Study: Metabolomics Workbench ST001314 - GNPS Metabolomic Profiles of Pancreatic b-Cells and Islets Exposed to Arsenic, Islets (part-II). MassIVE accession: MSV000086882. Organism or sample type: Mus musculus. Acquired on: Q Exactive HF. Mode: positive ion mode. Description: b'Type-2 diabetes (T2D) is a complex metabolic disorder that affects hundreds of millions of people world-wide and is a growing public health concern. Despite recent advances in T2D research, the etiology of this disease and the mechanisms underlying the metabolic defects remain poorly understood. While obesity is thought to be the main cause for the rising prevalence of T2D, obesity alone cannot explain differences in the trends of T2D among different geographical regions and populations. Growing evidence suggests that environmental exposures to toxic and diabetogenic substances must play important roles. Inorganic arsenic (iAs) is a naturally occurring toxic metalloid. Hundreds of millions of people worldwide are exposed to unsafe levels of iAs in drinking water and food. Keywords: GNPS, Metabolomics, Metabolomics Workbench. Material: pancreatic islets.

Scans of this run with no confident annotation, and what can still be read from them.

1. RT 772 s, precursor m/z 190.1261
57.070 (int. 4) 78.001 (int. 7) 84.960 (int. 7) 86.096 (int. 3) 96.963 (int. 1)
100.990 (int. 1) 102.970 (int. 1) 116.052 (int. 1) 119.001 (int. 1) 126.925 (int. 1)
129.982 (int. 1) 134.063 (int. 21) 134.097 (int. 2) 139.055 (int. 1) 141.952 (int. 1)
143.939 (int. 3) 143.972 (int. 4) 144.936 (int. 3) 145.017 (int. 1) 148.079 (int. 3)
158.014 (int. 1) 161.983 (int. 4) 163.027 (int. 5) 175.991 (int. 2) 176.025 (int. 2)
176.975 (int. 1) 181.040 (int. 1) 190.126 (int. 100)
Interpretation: Tentative composition C9H20NOS+. Confidence 0.82.
Assigned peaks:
  57.070 C4H9+
  78.001 CH4NOS+
  86.096 C5H12N+
  116.052 C5H10NS+ loss of C4H10O
  134.063 C5H12NOS+ loss of C4H8
  148.079 C6H14NOS+ loss of C3H6
  190.126 precursor

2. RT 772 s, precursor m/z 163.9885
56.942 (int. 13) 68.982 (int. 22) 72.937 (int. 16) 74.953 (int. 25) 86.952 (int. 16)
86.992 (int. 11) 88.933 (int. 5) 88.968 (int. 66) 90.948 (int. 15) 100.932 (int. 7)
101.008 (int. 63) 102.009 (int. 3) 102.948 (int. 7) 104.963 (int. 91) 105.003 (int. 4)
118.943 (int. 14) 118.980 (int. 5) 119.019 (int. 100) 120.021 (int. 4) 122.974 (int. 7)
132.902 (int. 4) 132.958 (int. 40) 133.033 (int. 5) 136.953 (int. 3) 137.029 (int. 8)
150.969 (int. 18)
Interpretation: Reads as inorganic or metal-containing ion. Confidence 0.80.

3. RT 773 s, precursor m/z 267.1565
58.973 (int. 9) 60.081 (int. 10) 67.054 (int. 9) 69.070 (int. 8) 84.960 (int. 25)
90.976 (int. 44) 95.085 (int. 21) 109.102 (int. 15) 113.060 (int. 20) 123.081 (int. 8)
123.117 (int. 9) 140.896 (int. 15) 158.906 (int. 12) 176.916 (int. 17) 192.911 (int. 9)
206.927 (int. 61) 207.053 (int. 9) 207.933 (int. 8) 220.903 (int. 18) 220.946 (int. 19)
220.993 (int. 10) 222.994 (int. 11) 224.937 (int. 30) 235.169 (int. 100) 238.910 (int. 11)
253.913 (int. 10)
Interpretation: Formula: undetermined. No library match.
